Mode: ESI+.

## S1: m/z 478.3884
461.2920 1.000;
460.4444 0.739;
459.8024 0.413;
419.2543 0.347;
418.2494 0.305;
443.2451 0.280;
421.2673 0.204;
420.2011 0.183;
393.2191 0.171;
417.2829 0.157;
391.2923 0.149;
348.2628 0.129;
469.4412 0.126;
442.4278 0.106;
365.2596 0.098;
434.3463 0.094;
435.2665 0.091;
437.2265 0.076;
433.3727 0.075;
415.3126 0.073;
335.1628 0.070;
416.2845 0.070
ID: Tentative composition C29H52NO4+. A better scan would help confirm this. Retention time: 1783 s.

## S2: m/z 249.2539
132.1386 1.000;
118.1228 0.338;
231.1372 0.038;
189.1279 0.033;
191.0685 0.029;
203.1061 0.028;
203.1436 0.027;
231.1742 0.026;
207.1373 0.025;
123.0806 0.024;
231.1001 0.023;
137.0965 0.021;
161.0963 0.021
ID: Fragments with one fitting formula: 132.1386 C7H18NO+, 118.1228 C6H16NO+. Formula: undetermined. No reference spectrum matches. Retention time: 1786 s.

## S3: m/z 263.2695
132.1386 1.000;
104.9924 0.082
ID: Tentative composition C14H35N2O2+. Retention time: 1793 s.
Peaks:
  132.1386 = C7H18NO+

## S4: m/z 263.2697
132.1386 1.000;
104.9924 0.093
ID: Tentative composition C14H35N2O2+. Retention time: 1841 s.
Peaks:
  132.1386 = C7H18NO+

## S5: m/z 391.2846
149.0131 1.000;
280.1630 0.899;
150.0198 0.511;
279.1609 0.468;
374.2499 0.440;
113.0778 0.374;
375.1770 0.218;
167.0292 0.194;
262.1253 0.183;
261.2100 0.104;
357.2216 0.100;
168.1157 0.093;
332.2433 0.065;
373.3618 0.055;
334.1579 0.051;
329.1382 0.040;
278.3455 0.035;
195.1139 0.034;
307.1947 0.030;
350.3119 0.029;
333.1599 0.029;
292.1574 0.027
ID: Tentative composition C24H39O4+. Much of the strong signal is not assigned to this ion. Retention time: 1868 s.

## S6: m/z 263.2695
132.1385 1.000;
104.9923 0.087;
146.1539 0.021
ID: Tentative composition C14H35N2O2+. Retention time: 1876 s.
Peaks:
  132.1385 = C7H18NO+

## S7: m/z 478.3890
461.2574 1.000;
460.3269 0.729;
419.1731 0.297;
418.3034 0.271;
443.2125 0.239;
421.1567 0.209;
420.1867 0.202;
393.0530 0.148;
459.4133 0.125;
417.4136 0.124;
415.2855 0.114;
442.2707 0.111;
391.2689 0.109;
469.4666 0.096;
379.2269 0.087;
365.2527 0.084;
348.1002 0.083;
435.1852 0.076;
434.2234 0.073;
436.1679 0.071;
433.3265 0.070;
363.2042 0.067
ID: Tentative composition C29H52NO4+. Retention time: 1889 s.

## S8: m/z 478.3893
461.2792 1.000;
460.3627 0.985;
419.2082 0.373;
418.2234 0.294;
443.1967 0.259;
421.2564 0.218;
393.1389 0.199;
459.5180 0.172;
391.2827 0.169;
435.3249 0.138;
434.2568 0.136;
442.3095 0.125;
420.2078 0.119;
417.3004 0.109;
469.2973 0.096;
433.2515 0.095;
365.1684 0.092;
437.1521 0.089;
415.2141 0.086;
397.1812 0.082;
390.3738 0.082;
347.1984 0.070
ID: Tentative composition C29H52NO4+. Retention time: 1924 s.

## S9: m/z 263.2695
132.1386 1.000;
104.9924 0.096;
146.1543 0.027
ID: Tentative composition C14H35N2O2+. Retention time: 1928 s.
Peaks:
  132.1386 = C7H18NO+

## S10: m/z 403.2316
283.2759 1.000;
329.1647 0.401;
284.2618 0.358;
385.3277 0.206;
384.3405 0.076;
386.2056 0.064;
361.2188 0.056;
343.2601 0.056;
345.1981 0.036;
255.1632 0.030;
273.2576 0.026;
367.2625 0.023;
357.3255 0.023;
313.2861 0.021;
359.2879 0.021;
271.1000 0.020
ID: Tentative composition C20H35O8+. A better scan would help confirm this. Retention time: 1961 s.

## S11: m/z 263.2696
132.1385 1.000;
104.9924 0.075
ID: Tentative composition C14H35N2O2+. Retention time: 1963 s.
Peaks:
  132.1385 = C7H18NO+

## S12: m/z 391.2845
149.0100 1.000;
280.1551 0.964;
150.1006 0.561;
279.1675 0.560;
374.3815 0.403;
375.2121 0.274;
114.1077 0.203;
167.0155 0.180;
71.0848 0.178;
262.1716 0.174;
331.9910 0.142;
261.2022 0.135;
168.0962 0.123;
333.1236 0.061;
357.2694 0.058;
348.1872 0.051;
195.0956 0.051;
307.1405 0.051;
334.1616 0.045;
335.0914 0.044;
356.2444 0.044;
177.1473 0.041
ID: Tentative composition C24H39O4+. Much of the strong signal is not assigned to this ion. Retention time: 1966 s.

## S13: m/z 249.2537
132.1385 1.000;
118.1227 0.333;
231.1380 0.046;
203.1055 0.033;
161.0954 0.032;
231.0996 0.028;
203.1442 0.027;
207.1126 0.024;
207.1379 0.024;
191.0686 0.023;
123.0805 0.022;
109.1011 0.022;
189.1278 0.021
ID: Fragments with one fitting formula: 132.1385 C7H18NO+, 118.1227 C6H16NO+. Formula: undetermined. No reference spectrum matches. Retention time: 1966 s.

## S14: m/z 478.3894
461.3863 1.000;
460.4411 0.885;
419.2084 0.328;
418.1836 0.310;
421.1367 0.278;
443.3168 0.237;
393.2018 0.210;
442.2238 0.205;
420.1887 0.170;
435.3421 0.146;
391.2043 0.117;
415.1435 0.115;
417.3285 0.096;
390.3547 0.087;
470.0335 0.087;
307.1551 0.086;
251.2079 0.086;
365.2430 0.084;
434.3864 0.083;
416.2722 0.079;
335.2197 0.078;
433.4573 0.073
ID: Tentative composition C29H52NO4+. Retention time: 1968 s.

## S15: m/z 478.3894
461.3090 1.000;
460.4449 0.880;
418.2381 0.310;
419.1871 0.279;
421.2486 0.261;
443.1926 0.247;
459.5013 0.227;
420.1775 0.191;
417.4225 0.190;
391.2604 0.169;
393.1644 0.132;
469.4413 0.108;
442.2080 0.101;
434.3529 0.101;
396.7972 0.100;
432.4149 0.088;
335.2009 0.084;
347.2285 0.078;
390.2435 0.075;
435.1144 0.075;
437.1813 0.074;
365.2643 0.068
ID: Tentative composition C29H52NO4+. Retention time: 1993 s.

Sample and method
MS platform: LTQ Velos ETD
Run type: pooled QC
Method: LC-MS/MS lipidomics positive mode
Title: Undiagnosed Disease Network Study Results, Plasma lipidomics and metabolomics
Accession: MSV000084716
